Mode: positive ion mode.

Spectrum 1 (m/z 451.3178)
69.070: 5 C5H9+
81.070: 7 C6H9+
95.086: 11 C7H11+
97.101: 4 C7H13+
107.085: 5 C8H11+
109.101: 5 C8H13+
121.101: 4 C9H13+
283.263: 9 C18H35O2+
284.266: 19
451.318: 100 precursor
-> Likely formula C28H44O3 ([M+Na]+, ion C28H44NaO3+). Another ion of the same compound would help confirm this. Elutes at 498 s.

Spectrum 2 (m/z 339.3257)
57.070: 97 C4H9+
69.070: 83 C5H9+
71.086: 90 C5H11+
81.070: 67 C6H9+
83.086: 100 C6H11+
85.101: 56 C6H13+
95.086: 79 C7H11+
97.101: 66 C7H13+
109.101: 62 C8H13+
135.117: 55 C10H15+
-> [M+H-H2O]+ of C22H44O3; a weak lead is 8-hydroxydocosanoic acid, CCCCCCCCCCCCCCC(O)CCCCCCC(=O)O or something close to it. Likely class: Fatty Acyls. Elutes at 499 s.

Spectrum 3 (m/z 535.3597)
81.070: 5 C6H9+
83.086: 4 C6H11+
89.060: 4
95.085: 4 C7H11+
97.101: 4 C7H13+
197.079: 20 C8H14NaO4+
211.094: 8 C9H16NaO4+
335.219: 7 C18H32NaO4+
339.288: 3 C21H39O3+
535.361: 100 precursor
-> Ion formula probably C29H52NaO7+. This scan alone may not settle the call. Elutes at 499 s.

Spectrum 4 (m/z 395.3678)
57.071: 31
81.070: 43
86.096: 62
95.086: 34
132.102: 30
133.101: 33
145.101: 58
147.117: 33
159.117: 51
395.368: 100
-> Fragments with one fitting formula: 159.117 C12H15+, 147.117 C11H15+, 145.101 C11H13+, 133.101 C10H13+, 132.102 C6H14NO2+, 95.086 C7H11+, 86.096 C5H12N+, 81.070 C6H9+. Commonly read as 86.096 (leucine or isoleucine immonium), though other structures fit. No formula scored well. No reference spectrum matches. Elutes at 500 s.

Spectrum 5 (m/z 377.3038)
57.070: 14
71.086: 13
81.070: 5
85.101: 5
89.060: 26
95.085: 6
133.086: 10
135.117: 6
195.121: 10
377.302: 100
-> Fragments with one fitting formula: 133.086 C6H13O3+, 95.085 C7H11+, 89.060 C4H9O2+, 85.101 C6H13+, 81.070 C6H9+, 71.086 C5H11+, 57.070 C4H9+. Commonly read as 133.086 (polyethylene glycol unit), 89.060 (polyethylene glycol unit), though other structures fit. No formula scored well. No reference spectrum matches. Elutes at 501 s.

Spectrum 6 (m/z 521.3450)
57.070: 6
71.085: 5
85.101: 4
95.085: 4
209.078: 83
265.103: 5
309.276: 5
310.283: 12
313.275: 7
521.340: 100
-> Fragments with one fitting formula: 71.085 C5H11+, 57.070 C4H9+. No formula scored well. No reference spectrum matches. Elutes at 502 s.

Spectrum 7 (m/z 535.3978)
81.070: 12 C6H9+
95.086: 17 C7H11+
195.099: 77 C9H16NaO3+
197.079: 47 C8H14NaO4+
211.094: 52 C9H16NaO4+
325.275: 12
335.219: 100 C18H32NaO4+
435.257: 36
447.218: 24
507.275: 21
-> Likely formula C30H56O6 ([M+Na]+, ion C30H56NaO6+). This scan alone may not settle the call. Elutes at 503 s.

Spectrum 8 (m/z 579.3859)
57.070: 7 C4H9+
71.086: 5 C5H11+
81.070: 4 C6H9+
95.085: 7 C7H11+
180.990: 4
262.994: 5
267.120: 91 C12H20NaO5+
313.273: 12 C19H37O3+
323.147: 19 C15H24NaO6+
579.386: 100 precursor
-> Ion formula probably C31H56NaO8+. Elutes at 503 s.

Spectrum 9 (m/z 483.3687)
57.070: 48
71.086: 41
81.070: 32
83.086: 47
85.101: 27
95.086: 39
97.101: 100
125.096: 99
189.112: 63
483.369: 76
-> Candidate ion formulas, none certain: C28H51O6+ 0.85. If right, neutral C28H50O6, [M+H]+. Under C28H51O6+: main product ions: 189.112 C9H17O4+, 125.096 C8H13O+, 97.101 C7H13+, 95.086 C7H11+, 85.101 C6H13+, 83.086 C6H11+, 81.070 C6H9+, 71.086 C5H11+, 57.070 C4H9+. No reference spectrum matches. Elutes at 504 s.

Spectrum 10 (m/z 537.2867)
81.070: 3 C6H9+
281.296: 3
282.279: 14
436.261: 4 C29H32N4+•
437.269: 10 C29H33N4+
449.233: 7 C29H29N4O+ (C4H8O2 lost)
465.300: 2 C31H37N4+ (C2O3 lost)
508.246: 3 C31H32N4O3+•
509.295: 7
537.285: 100 precursor
-> Ion formula probably C33H37N4O3+. This scan alone may not settle the call. Elutes at 504 s.

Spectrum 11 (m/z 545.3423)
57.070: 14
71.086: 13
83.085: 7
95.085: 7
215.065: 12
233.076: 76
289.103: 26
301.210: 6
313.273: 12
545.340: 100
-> Fragments with one fitting formula: 95.085 C7H11+, 83.085 C6H11+, 71.086 C5H11+, 57.070 C4H9+. No formula scored well. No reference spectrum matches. Elutes at 505 s.

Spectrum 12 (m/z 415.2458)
55.055: 5 C4H7+
69.070: 6 C5H9+
81.070: 5 C6H9+
83.086: 10 C6H11+
97.101: 15 C7H13+
119.086: 45 C9H11+
125.096: 11 C8H13O+
189.111: 7 C9H17O4+
309.279: 23
415.244: 100 precursor
-> Ion formula probably C23H36NaO5+. Another ion of the same compound would help confirm this. Elutes at 506 s.

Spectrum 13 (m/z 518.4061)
57.070: 19 C4H9+
71.086: 15 C5H11+
83.086: 17 C6H11+
97.101: 41 C7H13+
125.096: 46 C8H13O+
189.112: 54 C9H17O4+
227.128: 100 C12H19O4+
245.139: 71 C12H21O5+
313.274: 92 C19H37O3+
483.367: 40 C28H51O6+ (H2O + NH3 lost)
-> Ion formula probably C28H56NO7+. Elutes at 507 s.

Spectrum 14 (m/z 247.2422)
81.070: 14 C6H9+
93.070: 14 C7H9+
95.086: 14 C7H11+
107.086: 13 C8H11+
109.101: 11 C8H13+
121.101: 21 C9H13+
124.087: 100
135.117: 18 C10H15+
149.133: 16 C11H17+ (C7H14 lost)
247.242: 39 precursor
-> The ion is C18H31+. Elutes at 507 s.
Ranked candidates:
- octadeca-7,9,12-trien-6-ol, CCCCCC=CCC=CC=CC(O)CCCCC as [M+H-H2O]+: 16%
- octadeca-9,12,15-trien-8-ol, CCC=CCC=CCC=CC(O)CCCCCCC as [M+H-H2O]+: 8%
- octadeca-3,6,9,12-tetraene, CCC=CCC=CCC=CCC=CCCCCC as [M+H]+: 6%
- other: 70%

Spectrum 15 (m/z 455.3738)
55.055: 59 C4H7+
57.070: 66 C4H9+
71.049: 57 C4H7O+
71.086: 62 C5H11+
83.086: 58 C6H11+
95.086: 67 C7H11+
97.101: 100 C7H13+
125.096: 69 C8H13O+
251.055: 69
455.374: 90 precursor
-> Ion formula probably C27H51O5+. Elutes at 509 s.

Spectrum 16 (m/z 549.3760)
55.055: 3 C4H7+
69.070: 3 C5H9+
81.070: 4 C6H9+
83.085: 7 C6H11+
95.086: 5 C7H11+
121.101: 4 C9H13+
211.094: 41 C9H16NaO4+
267.119: 5
339.290: 12 C21H39O3+
549.375: 100 precursor
-> Ion formula probably C30H54NaO7+. Elutes at 509 s.

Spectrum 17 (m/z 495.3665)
57.070: 3 C4H9+
71.086: 3 C5H11+
95.086: 4 C7H11+
97.101: 3 C7H13+
105.033: 3 C7H5O+
149.060: 42 C9H9O2+
183.099: 13
239.126: 4
313.273: 6 C19H37O3+
495.366: 100 precursor
-> Ion formula probably C29H51O6+. Another ion of the same compound would help confirm this. Elutes at 509 s.

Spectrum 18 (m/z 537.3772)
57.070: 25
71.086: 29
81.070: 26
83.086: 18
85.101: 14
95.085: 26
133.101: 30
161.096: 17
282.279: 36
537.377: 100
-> Fragments with one fitting formula: 133.101 C10H13+, 95.085 C7H11+, 85.101 C6H13+, 83.086 C6H11+, 81.070 C6H9+, 71.086 C5H11+, 57.070 C4H9+. No formula scored well. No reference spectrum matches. Elutes at 511 s.

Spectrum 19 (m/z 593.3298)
81.070: 6 C6H9+
91.866: 8
113.060: 10 C6H9O2+
220.273: 6
367.839: 7
391.211: 7 C22H31O6+
463.192: 7
481.208: 8
537.268: 22 C26H42NaO10+ (C4H8 lost)
593.327: 100 precursor
-> Likely formula C30H50O10 ([M+Na]+, ion C30H50NaO10+). This scan alone may not settle the call. Elutes at 512 s.

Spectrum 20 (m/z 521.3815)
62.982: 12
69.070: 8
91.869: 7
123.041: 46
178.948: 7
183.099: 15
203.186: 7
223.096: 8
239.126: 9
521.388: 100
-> Fragments with one fitting formula: 69.070 C5H9+. Candidate ion formulas, none certain: C29H54NaO6+ 0.23. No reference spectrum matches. Elutes at 515 s.

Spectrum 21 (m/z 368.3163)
60.045: 26 C2H6NO+
69.070: 13 C5H9+
81.070: 12 C6H9+
83.086: 14 C6H11+
95.086: 14 C7H11+
109.101: 12 C8H13+
142.159: 13 C9H20N+
280.264: 28 C18H34NO+ (C4H8O2 lost)
326.305: 83 C20H40NO2+ (C2H2O lost)
368.316: 100 precursor
-> Likely formula C22H41NO3 ([M+H]+, ion C22H42NO3+). Elutes at 516 s.

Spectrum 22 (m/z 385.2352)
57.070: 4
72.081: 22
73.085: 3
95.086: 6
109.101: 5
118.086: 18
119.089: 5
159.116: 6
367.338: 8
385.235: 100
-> Ion formula probably C22H34NaO4+. This scan alone may not settle the call. Elutes at 516 s.

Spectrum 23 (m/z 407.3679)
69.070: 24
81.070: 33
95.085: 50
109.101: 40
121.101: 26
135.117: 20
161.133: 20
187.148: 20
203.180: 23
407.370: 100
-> Candidate ion formulas, none certain: C30H47+ 0.76. Under C30H47+: fragments: 203.180 C15H23+, 187.148 C14H19+, 161.133 C12H17+, 135.117 C10H15+, 121.101 C9H13+, 109.101 C8H13+, 95.085 C7H11+, 81.070 C6H9+, 69.070 C5H9+. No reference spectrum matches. Elutes at 518 s.

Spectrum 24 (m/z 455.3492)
57.070: 52 C4H9+
71.086: 56 C5H11+
83.086: 83 C6H11+
91.867: 49
95.086: 100 C7H11+
107.086: 52 C8H11+
109.101: 61 C8H13+
123.117: 52 C9H15+
143.071: 59 C7H11O3+
437.343: 91
-> Likely formula C28H48O3 ([M+Na]+, ion C28H48NaO3+). Likely class: Prenol lipids. Another ion of the same compound would help confirm this. Elutes at 519 s.

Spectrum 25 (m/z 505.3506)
81.070: 5 C6H9+
88.876: 4
91.869: 8
198.914: 5
223.130: 20 C11H20NaO3+
249.109: 30 C12H18NaO4+
406.324: 5
505.347: 100 precursor
-> Likely formula C28H50O6 ([M+Na]+, ion C28H50NaO6+). Another ion of the same compound would help confirm this. Elutes at 522 s.

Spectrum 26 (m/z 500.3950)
81.070: 58 C6H9+
101.060: 20 C5H9O2+
149.096: 22 C10H13O+
163.112: 14 C11H15O+
167.107: 71 C10H15O2+
191.107: 30 C12H15O2+
209.117: 100 C12H17O3+
227.128: 23 C12H19O4+
257.030: 15
459.323: 33
-> Likely formula C28H50O6 ([M+NH4]+, ion C28H54NO6+). Elutes at 525 s.

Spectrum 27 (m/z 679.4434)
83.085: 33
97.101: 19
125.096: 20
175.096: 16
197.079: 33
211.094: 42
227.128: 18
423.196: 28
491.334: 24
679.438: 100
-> Fragments with one fitting formula: 125.096 C8H13O+, 97.101 C7H13+, 83.085 C6H11+. No formula scored well. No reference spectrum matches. Elutes at 525 s.

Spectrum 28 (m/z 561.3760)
57.070: 6 C4H9+
71.086: 7 C5H11+
107.085: 6 C8H11+
233.115: 17 C12H18NaO3+
249.110: 100 C12H18NaO4+
305.135: 8 C15H22NaO5+
313.273: 7 C19H37O3+
433.479: 7
510.294: 6
561.374: 78 precursor
-> Ion formula probably C31H54NaO7+. Elutes at 526 s.

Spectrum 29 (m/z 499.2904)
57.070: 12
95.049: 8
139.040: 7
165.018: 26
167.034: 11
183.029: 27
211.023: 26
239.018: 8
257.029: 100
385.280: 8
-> Fragments with one fitting formula: 95.049 C6H7O+, 57.070 C4H9+. No formula scored well. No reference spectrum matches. Elutes at 527 s.

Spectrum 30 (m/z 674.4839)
83.086: 66 C6H11+
97.101: 39 C7H13+
111.081: 35 C7H11O+
125.096: 49 C8H13O+
175.096: 45 C8H15O4+
189.112: 50 C9H17O4+
213.112: 82 C11H17O4+
227.128: 100 C12H19O4+
383.207: 49
401.216: 33 C20H33O8+
-> Ion formula probably C36H68NO10+. Elutes at 527 s.

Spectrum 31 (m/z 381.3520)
57.070: 17 C4H9+
81.070: 37 C6H9+
83.086: 15 C6H11+
95.086: 30 C7H11+
109.101: 20 C8H13+
133.101: 26 C10H13+
145.101: 44 C11H13+
147.117: 27 C11H15+
159.117: 42 C12H15+
381.352: 100 precursor
-> Likely formula C28H48O2 ([M+H-2H2O]+, ion C28H45+). Likely class: Steroids and steroid derivatives. Elutes at 532 s.

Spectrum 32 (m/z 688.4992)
83.086: 15 C6H11+
97.101: 40 C7H13+
107.086: 10 C8H11+
125.096: 56 C8H13O+
171.102: 10 C9H15O3+
189.112: 55 C9H17O4+
227.128: 100 C12H19O4+
397.222: 39
415.232: 28 C21H35O8+
483.369: 30 C28H51O6+
-> Ion formula probably C37H70NO10+. Elutes at 533 s.

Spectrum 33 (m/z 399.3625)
81.070: 38 C6H9+
95.085: 53 C7H11+
109.101: 26 C8H13+
147.117: 33 C11H15+
159.117: 85 C12H15+
161.132: 54 C12H17+
173.133: 27 C13H17+
255.211: 29 C19H27+
381.353: 100
399.363: 80 precursor
-> The ion is C28H47O+. Likely class: Steroids and steroid derivatives. Elutes at 533 s.
Ranked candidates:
- ergosta-5,7-dien-3betabeta-ol, CC(C)C(C)CCC(C)C1CCC2C3=CC=C4CC(O)CCC4(C)C3CCC21C as [M+H]+: 9%
- CC(C)C(C)CCC(C)C1CCC2C3C(O)C(O)C4CC(O)CCC4(C)C3CCC12C as [M+H-2H2O]+ (in silico): 3%
- other: 88%

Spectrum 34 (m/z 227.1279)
55.055: 11 C4H7+
67.055: 14 C5H7+
83.086: 9 C6H11+
90.977: 100
93.070: 8 C7H9+
97.101: 40 C7H13+
107.086: 10 C8H11+
125.096: 56 C8H13O+
189.112: 23 C9H17O4+ (C3H2 lost)
227.128: 86 precursor
-> The ion is C12H19O4+. Elutes at 535 s.

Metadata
Source given for the study: environmental samples
MS platform: Q Exactive
Preparation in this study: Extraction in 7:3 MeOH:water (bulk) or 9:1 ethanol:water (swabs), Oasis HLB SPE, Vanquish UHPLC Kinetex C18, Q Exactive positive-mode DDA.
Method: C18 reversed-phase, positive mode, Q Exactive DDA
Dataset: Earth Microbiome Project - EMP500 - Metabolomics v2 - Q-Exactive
